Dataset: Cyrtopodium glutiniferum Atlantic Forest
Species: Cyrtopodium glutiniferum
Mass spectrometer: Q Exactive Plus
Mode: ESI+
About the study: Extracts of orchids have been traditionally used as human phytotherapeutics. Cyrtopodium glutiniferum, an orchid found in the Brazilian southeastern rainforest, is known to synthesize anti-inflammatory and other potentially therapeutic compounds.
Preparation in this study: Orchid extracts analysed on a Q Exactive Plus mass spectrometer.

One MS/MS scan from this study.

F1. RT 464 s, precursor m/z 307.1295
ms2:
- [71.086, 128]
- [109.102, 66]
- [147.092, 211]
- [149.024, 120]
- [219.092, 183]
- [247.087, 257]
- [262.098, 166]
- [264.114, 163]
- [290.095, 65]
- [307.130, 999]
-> Tentative composition C15H19N2O5+. Another ion of the same compound would help confirm this.
